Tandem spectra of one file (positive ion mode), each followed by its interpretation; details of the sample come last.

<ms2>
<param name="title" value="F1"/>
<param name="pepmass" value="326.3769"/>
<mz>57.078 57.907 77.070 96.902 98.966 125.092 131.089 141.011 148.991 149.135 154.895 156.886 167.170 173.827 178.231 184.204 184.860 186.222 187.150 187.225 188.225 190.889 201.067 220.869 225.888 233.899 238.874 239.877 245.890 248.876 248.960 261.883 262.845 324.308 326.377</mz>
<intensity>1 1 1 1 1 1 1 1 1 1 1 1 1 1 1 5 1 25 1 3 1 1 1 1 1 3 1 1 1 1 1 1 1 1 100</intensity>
<annotation>"" "" "" "" "" "" "" "" "" "" "" "" "" "" "" "" "" "C12H28N+ (loss of C10H20)" "" "" "" "" "" "" "" "" "" "" "" "" "" "" "" "" "C22H48N+ (precursor)"</annotation>
</ms2>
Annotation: Tentatively Didecyl-dimethylammonium, CCCCCCCCCC[N+](C)(C)CCCCCCCCCC or a related isomer (C22H48N, [M]+). Class: Organonitrogen compounds. It comes off at 10.1 min.
Possible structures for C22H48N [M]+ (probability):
  Didecyl-dimethylammonium, CCCCCCCCCC[N+](C)(C)CCCCCCCCCC: 0.58
  something else: 0.42

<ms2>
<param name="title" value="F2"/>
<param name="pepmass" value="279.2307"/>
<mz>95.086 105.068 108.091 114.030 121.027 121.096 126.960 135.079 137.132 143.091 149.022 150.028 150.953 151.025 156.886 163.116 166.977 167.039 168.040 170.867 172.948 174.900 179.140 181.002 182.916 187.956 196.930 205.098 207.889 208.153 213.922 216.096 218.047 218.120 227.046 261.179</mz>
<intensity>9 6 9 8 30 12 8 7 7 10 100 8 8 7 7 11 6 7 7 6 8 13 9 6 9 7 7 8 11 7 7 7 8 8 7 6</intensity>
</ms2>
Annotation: Tentative composition C18H31O2+. Some main peaks are unassigned, so the spectrum may be mixed. It comes off at 10.4 min.

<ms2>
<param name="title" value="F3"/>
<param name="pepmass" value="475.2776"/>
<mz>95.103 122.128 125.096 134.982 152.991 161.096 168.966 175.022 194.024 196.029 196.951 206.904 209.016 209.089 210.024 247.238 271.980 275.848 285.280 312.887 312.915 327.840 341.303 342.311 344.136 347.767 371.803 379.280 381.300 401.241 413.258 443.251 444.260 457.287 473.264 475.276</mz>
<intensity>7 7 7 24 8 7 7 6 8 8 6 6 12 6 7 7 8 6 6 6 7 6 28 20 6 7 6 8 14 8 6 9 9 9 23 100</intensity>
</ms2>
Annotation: Tentative composition C22H45NaO7P+. It comes off at 10.5 min.

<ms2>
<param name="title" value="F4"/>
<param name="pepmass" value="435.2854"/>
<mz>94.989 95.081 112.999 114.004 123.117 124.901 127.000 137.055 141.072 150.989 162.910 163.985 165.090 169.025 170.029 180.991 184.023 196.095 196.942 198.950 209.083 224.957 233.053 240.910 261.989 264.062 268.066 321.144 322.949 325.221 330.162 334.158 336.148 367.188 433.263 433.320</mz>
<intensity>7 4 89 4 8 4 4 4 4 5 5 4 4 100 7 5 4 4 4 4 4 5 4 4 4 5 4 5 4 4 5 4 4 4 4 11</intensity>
<annotation>"CH4O3P+" "" "CH6O4P+" "" "C9H15+" "" "" "" "" "" "" "" "" "C4H10O5P+" "" "" "" "" "" "" "" "" "" "" "" "" "" "C14H26O6P+ (loss of C8H18)" "" "" "" "" "" "" "" ""</annotation>
</ms2>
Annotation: Tentative composition C22H44O6P+. It comes off at 11.0 min.
Possible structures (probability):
  CCCCCCCCCCCCCCCCCC(=O)OCC(O)COP(=O)(O)OC as [M+H-H2O]+: 0.23
  (4-octadecanoyloxy-3-oxobutyl)phosphonic acid, CCCCCCCCCCCCCCCCCC(=O)OCC(=O)CCP(=O)(O)O as [M+H]+: 0.12
  something else: 0.65

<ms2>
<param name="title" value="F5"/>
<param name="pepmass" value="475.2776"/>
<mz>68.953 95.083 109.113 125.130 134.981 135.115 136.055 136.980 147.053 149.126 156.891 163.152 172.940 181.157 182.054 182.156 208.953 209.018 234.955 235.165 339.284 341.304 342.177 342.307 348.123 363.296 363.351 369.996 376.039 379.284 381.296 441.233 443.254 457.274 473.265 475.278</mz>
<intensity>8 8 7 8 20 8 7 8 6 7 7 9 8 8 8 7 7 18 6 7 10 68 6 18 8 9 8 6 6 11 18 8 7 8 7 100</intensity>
<annotation>"" "" "" "" "CH5NaO4P+" "" "" "" "" "" "" "" "" "C12H21O+" "" "" "" "C4H11NaO6P+" "" "C13H24NaO2+" "C19H40NaO3+ (loss of C3H5O4P)" "C21H41O3+ (loss of CH4NaO4P)" "" "" "" "" "" "" "" "" "C21H42NaO4+ (loss of CH3O3P)" "" "C21H41NaO6P+ (loss of CH4O)" "" "" "C22H45NaO7P+ (precursor)"</annotation>
</ms2>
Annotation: Ion C22H45NaO7P+, likely [M+Na]+ of C22H45O7P; structure open. Class: Glycerophospholipids. It comes off at 10.5 min.
Possible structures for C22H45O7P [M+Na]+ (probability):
  CCCCCCCCCCCCCCCCCC(=O)OCC(O)COP(=O)(O)OC: 0.46
  something else: 0.54

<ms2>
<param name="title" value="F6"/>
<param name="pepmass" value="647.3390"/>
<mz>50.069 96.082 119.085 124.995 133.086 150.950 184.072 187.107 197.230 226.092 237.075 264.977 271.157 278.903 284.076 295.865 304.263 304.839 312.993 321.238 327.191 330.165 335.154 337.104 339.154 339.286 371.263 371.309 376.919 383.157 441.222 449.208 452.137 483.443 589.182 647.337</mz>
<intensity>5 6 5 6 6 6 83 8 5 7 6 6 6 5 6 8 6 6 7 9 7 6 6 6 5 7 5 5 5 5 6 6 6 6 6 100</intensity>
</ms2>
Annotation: By mass alone: 133.086 C6H13O3+, 119.085 C9H11+. Formula: undetermined. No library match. It comes off at 10.1 min.

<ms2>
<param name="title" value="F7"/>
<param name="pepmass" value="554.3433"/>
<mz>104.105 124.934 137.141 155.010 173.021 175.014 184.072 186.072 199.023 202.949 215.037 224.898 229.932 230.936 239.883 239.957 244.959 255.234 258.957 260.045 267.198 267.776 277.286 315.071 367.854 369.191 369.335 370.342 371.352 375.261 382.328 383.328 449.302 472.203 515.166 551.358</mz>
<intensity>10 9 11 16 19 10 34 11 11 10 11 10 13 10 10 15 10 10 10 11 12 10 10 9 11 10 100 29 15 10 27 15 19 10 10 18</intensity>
<annotation>"" "" "" "C3H8O5P+" "C3H10O6P+" "" "C5H15NO4P+" "" "C8H7O6+" "" "" "" "" "" "" "" "" "" "" "" "C19H25N+•" "" "" "" "" "" "C23H45O3+ (loss of C3H8NO6P)" "" "C23H47O3+ (loss of C3H6NO6P)" "" "C23H44NO3+ (loss of C3H9O6P)" "" "C23H46O6P+ (loss of C3H7NO3)" "" "" ""</annotation>
</ms2>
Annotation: Ion C26H53NO9P+, likely [M+H]+ of C26H52NO9P; structure open. Class: Glycerophospholipids. It comes off at 10.2 min.

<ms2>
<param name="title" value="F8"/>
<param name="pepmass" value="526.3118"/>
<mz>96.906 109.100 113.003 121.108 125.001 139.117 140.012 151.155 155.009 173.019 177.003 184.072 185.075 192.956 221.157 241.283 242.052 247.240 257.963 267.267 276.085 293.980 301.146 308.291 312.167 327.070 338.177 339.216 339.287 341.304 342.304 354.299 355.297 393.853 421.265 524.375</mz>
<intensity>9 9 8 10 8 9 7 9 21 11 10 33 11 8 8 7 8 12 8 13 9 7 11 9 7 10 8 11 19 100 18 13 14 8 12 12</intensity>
<annotation>"" "C8H13+" "" "" "" "" "" "" "" "C3H10O6P+" "" "C5H15NO4P+" "" "" "" "" "" "C18H31+" "" "C18H35O+" "" "" "" "" "" "" "" "" "C21H39O3+ (loss of C3H10NO6P)" "C21H41O3+ (loss of C3H8NO6P)" "" "C21H40NO3+ (loss of C3H9O6P)" "" "" "" ""</annotation>
</ms2>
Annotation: Likely the lipid LPS 18:0 (C24H48NO9P, [M+H]+). It comes off at 10.0 min.

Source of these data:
Sample origin: Homo sapiens
Mass spectrometer: maXis
Material: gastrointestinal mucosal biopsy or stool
Method: aqueous extract, maXis
Data set: Human dataset
Tags: Human, Gastrointestinal tract
